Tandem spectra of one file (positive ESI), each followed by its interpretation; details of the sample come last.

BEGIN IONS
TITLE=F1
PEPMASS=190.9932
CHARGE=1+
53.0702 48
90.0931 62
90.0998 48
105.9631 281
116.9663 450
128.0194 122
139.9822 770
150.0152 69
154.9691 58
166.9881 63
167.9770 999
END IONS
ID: Reads as inorganic or metal-containing ion. Estimated probability 0.80. Retention time: 270 s.

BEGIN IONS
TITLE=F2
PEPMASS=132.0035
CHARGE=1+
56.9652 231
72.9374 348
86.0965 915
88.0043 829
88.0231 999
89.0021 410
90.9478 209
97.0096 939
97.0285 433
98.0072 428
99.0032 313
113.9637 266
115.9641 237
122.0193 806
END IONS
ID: No annotation. Retention time: 261 s.

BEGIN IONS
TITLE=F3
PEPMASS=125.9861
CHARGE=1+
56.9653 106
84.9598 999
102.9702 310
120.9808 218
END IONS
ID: Likely calcium adduct ion: CaC3H4NO2+. Estimated probability 0.65. Retention time: 260 s.

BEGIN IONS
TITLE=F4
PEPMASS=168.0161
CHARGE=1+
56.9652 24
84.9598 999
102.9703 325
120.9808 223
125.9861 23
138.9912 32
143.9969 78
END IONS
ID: Reads as inorganic or metal-containing ion. Estimated probability 0.80. Retention time: 266 s.

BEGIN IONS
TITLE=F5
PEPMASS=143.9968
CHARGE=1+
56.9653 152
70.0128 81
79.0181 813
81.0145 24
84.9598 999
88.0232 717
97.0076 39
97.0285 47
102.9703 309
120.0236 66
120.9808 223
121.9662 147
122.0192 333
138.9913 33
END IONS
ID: Reads as inorganic or metal-containing ion. This scan alone may not settle the call. Estimated probability 0.78. Retention time: 264 s.

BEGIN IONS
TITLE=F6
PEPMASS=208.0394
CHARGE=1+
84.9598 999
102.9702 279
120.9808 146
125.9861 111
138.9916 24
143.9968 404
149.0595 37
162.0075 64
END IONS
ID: Likely calcium adduct ion: CaC7H10N3O2+. Estimated probability 0.80. Retention time: 257 s.

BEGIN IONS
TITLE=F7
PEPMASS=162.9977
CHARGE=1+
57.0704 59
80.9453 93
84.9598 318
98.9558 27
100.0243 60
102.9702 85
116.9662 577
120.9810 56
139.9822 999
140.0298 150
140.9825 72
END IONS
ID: Reads as inorganic or metal-containing ion. This scan alone may not settle the call. Estimated probability 0.55. Retention time: 262 s.

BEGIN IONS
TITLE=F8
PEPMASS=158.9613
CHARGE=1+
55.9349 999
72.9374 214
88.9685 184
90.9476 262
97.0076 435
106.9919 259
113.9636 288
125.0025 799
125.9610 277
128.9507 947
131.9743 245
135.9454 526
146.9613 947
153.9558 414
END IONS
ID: Reads as inorganic or metal-containing ion. Estimated probability 0.80. Retention time: 270 s.

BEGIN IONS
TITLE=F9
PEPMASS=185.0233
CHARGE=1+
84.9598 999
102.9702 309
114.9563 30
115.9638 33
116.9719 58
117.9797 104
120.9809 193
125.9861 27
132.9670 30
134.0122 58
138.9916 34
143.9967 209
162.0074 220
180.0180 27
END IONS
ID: Likely calcium adduct ion: CaC5H9N2O3+. Estimated probability 0.93. Retention time: 272 s.

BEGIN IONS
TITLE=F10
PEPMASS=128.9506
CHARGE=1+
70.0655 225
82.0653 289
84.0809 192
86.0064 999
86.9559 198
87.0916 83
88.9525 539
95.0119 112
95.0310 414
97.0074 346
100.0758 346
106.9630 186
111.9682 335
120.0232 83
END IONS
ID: Unassigned. Retention time: 259 s.

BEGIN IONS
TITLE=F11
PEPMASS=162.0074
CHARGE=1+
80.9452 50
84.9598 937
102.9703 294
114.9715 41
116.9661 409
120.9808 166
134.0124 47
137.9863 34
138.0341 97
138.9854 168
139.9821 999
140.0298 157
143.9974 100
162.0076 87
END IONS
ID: Reads as inorganic or metal-containing ion. Estimated probability 0.80. Retention time: 272 s.

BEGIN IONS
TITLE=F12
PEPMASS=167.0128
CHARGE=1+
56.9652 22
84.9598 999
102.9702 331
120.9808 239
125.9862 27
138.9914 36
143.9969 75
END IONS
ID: Reads as inorganic or metal-containing ion. Estimated probability 0.80. Retention time: 266 s.

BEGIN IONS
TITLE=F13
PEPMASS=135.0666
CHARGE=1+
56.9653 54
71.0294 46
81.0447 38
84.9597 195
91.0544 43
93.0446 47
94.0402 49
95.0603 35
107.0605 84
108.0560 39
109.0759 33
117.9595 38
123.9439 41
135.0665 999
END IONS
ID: Ion formula probably C6H7N4+. Retention time: 259 s.

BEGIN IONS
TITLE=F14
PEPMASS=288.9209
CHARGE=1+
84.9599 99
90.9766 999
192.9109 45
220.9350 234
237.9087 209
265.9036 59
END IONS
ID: Reads as inorganic or metal-containing ion. Estimated probability 0.80. Retention time: 261 s.

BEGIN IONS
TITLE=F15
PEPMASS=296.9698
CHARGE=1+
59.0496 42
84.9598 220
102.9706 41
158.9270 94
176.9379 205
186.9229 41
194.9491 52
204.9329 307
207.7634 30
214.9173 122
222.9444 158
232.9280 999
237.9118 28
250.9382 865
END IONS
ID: Reads as inorganic or metal-containing ion. Estimated probability 0.80. Retention time: 264 s.

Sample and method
MS platform: Q Exactive
Method: Luna 1.6 um C18 Polar
Run type: blank
Data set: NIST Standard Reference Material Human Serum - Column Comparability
